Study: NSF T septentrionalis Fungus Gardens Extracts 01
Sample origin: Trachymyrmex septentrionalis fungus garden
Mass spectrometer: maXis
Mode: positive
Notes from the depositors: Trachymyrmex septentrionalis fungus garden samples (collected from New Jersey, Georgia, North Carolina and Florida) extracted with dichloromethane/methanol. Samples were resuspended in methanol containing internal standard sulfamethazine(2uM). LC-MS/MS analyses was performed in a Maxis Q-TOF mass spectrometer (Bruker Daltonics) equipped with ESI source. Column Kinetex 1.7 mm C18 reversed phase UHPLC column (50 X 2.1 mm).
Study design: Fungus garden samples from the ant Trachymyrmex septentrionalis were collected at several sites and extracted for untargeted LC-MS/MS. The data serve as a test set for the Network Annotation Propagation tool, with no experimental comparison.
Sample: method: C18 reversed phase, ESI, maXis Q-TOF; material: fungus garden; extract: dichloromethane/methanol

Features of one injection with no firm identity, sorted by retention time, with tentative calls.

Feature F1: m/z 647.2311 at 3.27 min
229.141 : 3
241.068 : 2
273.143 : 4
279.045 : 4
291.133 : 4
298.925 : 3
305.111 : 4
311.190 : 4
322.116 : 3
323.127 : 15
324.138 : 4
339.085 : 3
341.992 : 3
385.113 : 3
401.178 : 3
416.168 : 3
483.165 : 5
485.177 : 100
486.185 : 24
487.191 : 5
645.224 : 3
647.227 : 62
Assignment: Ion C30H40NaO14+, likely [M+Na]+ of C30H40O14; structure open.
Peak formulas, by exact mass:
485.177: C24H30NaO9+
486.185: C24H31NaO9+•

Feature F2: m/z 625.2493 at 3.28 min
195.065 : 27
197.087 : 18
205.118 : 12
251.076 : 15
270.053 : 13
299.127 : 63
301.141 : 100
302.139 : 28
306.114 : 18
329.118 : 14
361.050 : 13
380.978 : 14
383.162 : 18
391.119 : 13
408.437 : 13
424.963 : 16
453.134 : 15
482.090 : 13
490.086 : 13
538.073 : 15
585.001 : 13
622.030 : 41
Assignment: Ion formula probably C30H41O14+. This ion alone may not settle the call.

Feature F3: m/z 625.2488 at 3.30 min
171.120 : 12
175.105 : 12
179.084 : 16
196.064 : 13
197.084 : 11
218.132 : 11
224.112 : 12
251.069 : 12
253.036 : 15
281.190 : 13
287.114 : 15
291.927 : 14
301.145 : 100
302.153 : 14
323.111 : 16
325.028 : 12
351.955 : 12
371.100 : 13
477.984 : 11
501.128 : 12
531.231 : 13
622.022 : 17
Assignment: The ion is C30H41O14+. This ion alone may not settle the call.

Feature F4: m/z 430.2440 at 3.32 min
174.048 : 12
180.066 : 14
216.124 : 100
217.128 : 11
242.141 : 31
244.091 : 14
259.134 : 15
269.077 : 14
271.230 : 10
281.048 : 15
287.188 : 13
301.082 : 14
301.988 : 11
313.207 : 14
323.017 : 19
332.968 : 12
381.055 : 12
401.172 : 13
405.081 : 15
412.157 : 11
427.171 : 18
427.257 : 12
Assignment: Ion formula probably C21H36NO8+. A better scan would help confirm this.

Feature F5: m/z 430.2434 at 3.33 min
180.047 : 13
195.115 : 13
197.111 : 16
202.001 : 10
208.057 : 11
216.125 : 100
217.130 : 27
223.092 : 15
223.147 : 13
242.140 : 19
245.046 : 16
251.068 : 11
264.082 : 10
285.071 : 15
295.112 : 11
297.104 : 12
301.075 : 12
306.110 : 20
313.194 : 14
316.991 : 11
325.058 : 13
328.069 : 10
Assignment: Ion formula probably C21H36NO8+. A better scan would help confirm this.

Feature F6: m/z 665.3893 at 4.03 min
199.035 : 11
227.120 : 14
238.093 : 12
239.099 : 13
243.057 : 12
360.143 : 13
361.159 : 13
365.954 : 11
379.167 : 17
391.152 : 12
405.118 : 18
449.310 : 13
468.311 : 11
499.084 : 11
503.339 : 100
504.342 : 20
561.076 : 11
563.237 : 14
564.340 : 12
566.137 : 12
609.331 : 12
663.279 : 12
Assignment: Ion formula probably C36H57O11+. A better scan would help confirm this. Some main peaks are unassigned, so the spectrum may be mixed.

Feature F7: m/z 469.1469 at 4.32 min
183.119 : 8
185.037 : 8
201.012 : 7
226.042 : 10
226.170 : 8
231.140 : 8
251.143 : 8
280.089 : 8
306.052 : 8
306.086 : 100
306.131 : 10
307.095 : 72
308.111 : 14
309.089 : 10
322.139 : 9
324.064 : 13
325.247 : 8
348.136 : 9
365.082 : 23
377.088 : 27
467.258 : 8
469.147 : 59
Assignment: Ion C23H26NaO9+, likely [M+Na]+ of C23H26O9; structure open. This ion alone may not settle the call.
Peak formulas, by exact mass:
251.143: C18H19O+
306.086: C17H15NaO4+•
307.095: C17H16NaO4+
365.082: C15H18NaO9+
377.088: C18H17O9+ (C5H9Na lost)
469.147: C23H26NaO9+ precursor

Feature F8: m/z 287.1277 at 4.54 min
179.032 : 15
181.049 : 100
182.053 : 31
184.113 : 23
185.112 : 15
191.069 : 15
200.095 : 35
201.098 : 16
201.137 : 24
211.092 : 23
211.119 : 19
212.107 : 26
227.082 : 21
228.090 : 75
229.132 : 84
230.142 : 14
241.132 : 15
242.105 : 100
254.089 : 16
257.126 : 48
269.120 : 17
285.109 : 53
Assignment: Ion formula probably C17H19O4+. A better scan would help confirm this. Some main peaks are unassigned, so the spectrum may be mixed.

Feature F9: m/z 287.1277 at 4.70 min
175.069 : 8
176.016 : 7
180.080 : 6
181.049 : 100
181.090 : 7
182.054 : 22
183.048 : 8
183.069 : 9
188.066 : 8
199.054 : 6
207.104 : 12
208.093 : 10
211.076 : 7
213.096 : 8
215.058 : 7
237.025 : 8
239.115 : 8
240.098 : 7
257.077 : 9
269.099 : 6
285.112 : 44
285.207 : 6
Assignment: Ion formula probably C17H19O4+.
Possible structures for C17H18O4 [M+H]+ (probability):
COc1cc(O)c(C(=O)C=CC2C=CC=CC2)c(O)c1C, p=0.08
COc1cc(O)c(C(=O)C=CC2C=CC=CC2)c(OC)c1, p=0.05
not listed, p=0.87
Peak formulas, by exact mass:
181.049: C9H9O4+

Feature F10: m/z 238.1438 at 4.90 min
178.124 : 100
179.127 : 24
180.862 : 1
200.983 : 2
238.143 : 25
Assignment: The ion is C13H20NO3+. A better scan would help confirm this.

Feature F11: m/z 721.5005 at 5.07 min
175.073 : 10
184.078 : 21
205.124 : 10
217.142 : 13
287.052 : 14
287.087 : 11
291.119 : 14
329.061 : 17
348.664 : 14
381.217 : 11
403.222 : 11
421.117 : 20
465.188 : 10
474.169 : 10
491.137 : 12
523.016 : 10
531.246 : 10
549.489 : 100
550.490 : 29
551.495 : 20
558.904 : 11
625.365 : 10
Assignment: Ion formula probably C38H74O10P+.

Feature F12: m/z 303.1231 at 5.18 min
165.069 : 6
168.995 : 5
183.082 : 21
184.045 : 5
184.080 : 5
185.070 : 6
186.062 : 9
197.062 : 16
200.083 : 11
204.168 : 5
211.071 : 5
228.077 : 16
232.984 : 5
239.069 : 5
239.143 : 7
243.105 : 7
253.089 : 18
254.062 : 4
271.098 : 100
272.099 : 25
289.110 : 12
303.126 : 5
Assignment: The ion is C17H19O5+. A better scan would help confirm this.

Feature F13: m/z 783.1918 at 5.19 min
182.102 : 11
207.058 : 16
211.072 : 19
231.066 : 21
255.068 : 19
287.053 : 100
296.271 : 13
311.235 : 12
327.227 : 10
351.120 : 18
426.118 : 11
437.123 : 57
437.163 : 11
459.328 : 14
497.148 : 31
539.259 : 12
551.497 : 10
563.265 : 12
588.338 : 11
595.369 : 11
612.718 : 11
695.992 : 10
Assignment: Ion formula probably C41H35O16+. This ion alone may not settle the call.

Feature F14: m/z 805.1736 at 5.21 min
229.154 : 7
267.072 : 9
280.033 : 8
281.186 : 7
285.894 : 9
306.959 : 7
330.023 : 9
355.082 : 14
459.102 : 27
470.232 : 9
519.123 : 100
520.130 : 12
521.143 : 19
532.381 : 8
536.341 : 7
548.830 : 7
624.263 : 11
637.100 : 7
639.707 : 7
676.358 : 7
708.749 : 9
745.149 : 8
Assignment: Ion formula probably C41H34NaO16+. A better scan would help confirm this.
Peak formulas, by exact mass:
267.072: C9H15O9+
355.082: C19H15O7+
637.100: C34H21O13+
745.149: C39H30NaO14+ (C2H4O2 lost)

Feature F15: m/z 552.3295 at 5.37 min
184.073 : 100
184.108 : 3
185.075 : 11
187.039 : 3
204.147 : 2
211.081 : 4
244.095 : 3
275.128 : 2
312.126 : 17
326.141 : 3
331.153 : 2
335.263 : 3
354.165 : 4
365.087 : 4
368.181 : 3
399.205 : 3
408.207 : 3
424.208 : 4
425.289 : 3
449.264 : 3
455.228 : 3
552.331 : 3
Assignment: Ion formula probably C26H51NO9P+.
Peak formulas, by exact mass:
184.073: C5H15NO4P+
424.208: C18H35NO8P+
552.331: C26H51NO9P+ precursor

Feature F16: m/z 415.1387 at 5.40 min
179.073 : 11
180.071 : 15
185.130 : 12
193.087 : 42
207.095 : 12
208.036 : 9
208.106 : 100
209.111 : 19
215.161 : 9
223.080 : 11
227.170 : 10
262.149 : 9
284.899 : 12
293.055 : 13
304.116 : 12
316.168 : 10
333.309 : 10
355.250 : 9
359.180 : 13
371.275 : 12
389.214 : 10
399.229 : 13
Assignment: The ion is C22H23O8+. A better scan would help confirm this. Some main peaks are unassigned, so the spectrum may be mixed.

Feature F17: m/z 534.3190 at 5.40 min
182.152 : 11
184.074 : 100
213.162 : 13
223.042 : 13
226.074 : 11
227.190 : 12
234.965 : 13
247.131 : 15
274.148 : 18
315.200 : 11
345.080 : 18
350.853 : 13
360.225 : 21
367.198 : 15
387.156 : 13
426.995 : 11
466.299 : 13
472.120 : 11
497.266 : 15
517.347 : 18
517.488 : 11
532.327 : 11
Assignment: Ion formula probably C26H49NO8P+.

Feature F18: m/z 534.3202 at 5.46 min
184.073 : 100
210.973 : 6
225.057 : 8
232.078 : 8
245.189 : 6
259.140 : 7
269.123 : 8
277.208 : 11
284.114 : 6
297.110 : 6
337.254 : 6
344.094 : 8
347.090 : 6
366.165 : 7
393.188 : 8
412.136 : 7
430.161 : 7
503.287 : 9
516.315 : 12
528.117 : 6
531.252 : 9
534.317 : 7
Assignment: Ion formula probably C26H49NO8P+. A better scan would help confirm this.
Peak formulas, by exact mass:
184.073: C5H15NO4P+
297.110: C11H22O7P+
534.317: C26H49NO8P+ precursor

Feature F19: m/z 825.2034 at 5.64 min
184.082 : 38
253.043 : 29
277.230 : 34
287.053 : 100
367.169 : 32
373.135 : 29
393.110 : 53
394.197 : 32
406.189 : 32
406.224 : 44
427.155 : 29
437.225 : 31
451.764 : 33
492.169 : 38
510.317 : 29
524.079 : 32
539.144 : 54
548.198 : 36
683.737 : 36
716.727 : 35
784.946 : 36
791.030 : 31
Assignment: Ion formula probably C43H37O17+. A better scan would help confirm this.

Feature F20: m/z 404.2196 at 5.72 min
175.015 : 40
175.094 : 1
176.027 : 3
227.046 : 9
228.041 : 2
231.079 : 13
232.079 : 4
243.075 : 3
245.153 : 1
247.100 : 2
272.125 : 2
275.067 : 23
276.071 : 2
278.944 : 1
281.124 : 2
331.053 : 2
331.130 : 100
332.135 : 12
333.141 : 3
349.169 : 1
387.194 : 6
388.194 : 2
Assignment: Reads as metal adduct ion.

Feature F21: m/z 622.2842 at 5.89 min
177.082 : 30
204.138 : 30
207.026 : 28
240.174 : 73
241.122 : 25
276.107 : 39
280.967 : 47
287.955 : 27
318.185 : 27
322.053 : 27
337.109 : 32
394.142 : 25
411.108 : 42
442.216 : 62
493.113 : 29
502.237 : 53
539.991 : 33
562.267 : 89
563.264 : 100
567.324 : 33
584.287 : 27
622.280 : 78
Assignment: Ion formula probably C29H45NNaO12+. A better scan would help confirm this.
Peak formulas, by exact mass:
204.138: C13H18NO+
207.026: C8H8NaO5+
240.174: C17H22N+
241.122: C16H17O2+
276.107: C11H18NO7+
318.185: C22H24NO+
322.053: C12H13NNaO8+
337.109: C11H22NaO10+
562.267: C29H40NO10+ (H5NaO2 lost)
622.280: C29H45NNaO12+ precursor

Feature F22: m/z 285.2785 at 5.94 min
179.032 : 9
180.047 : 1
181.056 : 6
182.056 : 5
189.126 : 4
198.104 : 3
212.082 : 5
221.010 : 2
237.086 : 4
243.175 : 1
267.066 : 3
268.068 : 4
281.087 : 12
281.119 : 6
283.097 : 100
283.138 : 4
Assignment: Ion formula probably C18H37O2+. Some main peaks are unassigned, so the spectrum may be mixed.
